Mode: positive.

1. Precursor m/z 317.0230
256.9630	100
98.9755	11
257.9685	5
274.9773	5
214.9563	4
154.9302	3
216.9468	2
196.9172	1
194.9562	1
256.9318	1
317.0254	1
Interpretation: Likely inorganic or metal-containing ion. Estimated probability 0.80. tR 18.5 min.

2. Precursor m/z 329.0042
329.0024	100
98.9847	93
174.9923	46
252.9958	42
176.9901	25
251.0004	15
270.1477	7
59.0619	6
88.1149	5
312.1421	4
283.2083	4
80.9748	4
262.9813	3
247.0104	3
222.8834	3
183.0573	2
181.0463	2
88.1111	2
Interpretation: Ion formula probably C9H19Cl3O4P+. What was isolated is the M+2 isotope of that ion. tR 6.9 min.

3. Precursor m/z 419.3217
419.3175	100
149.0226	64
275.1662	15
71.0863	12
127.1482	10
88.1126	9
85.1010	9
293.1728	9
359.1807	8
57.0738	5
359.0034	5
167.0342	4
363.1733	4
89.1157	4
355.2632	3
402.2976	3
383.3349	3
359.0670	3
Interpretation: Small ions: 127.1482 C9H19+, 88.1126 C5H14N+, 85.1010 C6H13+. tR 10.8 min.

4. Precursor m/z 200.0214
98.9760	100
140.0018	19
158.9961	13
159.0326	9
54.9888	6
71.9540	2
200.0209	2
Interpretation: Likely calcium adduct ion: CaC6H10NO4+. Estimated probability 0.80. tR 15.9 min.

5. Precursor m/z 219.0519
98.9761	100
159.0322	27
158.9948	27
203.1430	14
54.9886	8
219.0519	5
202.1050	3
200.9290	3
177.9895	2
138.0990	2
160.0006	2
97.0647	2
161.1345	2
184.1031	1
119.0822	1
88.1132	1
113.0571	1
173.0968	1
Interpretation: Likely metal adduct ion. Estimated probability 0.60. tR 8.0 min.

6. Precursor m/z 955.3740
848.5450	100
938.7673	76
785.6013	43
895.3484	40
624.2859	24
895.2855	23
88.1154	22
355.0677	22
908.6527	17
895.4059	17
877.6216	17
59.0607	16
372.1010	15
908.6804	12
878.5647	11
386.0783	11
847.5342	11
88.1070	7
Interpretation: Precursor loses C2H4O2 to 895.3484. Small ions: 59.0607 C2H7N2+. tR 10.2 min.

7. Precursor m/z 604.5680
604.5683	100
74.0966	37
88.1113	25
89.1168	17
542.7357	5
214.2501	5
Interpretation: Small ions: 88.1113 C5H14N+, 74.0966 C4H12N+. tR 8.2 min.

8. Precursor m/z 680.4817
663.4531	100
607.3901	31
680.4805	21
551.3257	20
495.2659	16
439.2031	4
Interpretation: Likely Tris(2,4-di-tert-butylphenyl)phosphate, CC(C)(C)c1ccc(OP(=O)(Oc2ccc(C(C)(C)C)cc2C(C)(C)C)Oc2ccc(C(C)(C)C)cc2C(C)(C)C)c(C(C)(C)C)c1 or a close isomer (C42H63O4P, [M+NH4]+). Estimated probability 0.75. tR 10.3 min.
Possible structures for C42H63O4P [M+NH4]+ (probability): Tris(2,4-di-tert-butylphenyl)phosphate, CC(C)(C)c1ccc(OP(=O)(Oc2ccc(C(C)(C)C)cc2C(C)(C)C)Oc2ccc(C(C)(C)C)cc2C(C)(C)C)c(C(C)(C)C)c1 36% | other 64%
Fragment ions: 680.4805 C42H67NO4P+ (precursor) | 663.4531 C42H64O4P+ | 607.3901 C38H56O4P+ | 551.3257 C34H48O4P+ | 495.2659 C30H40O4P+

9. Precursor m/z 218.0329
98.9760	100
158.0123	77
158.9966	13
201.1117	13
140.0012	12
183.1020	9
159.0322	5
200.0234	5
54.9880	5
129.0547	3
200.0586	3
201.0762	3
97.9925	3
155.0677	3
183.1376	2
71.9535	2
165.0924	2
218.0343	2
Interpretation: Likely calcium adduct ion: CaC6H12NO5+. Estimated probability 0.62. tR 15.3 min.

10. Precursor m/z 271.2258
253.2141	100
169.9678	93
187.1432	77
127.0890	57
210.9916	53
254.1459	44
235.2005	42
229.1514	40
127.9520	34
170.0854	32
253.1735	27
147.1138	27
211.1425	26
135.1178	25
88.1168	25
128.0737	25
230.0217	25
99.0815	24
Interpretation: Precursor loses H2O to 253.2141. tR 8.3 min.

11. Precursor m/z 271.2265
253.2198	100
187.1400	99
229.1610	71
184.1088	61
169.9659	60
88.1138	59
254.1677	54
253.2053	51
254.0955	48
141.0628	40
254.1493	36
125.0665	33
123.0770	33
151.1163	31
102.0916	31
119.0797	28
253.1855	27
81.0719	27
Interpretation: Not annotated. tR 8.0 min.

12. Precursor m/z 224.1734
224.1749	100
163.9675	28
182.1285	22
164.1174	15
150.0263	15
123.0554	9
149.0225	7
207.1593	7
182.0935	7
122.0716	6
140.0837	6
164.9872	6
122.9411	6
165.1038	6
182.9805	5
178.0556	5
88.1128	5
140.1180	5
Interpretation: Small ions: 164.1174 C9H14N3+. tR 10.6 min.

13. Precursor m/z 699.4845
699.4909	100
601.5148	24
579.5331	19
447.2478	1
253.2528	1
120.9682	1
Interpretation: Tentative formulas, best first: C39H73O6P2+, score 0.13. tR 10.5 min.

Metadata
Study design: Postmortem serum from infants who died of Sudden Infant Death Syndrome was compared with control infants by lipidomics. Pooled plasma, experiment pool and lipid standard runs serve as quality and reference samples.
This injection: material: lipid standards; method: positive mode; run type: standard
Data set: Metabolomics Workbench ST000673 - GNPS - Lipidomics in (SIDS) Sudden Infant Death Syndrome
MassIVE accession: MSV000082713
